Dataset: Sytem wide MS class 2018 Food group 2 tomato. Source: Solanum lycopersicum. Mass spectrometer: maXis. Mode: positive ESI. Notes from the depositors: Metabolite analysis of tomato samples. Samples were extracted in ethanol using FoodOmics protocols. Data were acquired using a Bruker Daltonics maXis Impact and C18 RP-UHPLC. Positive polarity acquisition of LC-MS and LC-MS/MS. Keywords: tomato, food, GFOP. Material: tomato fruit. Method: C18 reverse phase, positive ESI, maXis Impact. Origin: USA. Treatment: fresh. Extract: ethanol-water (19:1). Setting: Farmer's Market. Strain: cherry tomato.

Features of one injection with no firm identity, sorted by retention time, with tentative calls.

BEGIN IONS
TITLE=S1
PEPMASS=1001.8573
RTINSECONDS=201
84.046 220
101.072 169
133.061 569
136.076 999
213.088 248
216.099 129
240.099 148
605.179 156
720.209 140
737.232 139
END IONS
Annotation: Small ions: 136.076 C8H10NO+, 101.072 C4H9N2O+. Commonly read as 136.076 (tyrosine immonium), though other structures fit. No confident formula. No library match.

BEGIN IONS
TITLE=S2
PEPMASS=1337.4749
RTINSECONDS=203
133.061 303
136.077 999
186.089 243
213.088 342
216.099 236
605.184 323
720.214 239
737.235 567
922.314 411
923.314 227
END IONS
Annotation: No confident formula. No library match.

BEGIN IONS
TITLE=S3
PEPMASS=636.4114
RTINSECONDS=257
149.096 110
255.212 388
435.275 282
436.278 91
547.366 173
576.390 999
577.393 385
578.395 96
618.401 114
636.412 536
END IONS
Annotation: Composition C35H58NO9+; not identified further.

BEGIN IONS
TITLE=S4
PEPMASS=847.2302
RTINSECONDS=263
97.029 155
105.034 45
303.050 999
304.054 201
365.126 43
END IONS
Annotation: Tentative composition C39H43O21+.

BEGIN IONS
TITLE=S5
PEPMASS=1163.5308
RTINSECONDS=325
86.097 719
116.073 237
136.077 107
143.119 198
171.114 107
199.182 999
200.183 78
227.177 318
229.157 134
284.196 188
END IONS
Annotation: Small ions: 171.114 C8H15N2O2+, 143.119 C7H15N2O+, 86.097 C5H12N+. Commonly read as 86.097 (leucine or isoleucine immonium), though other structures fit. No confident formula. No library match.
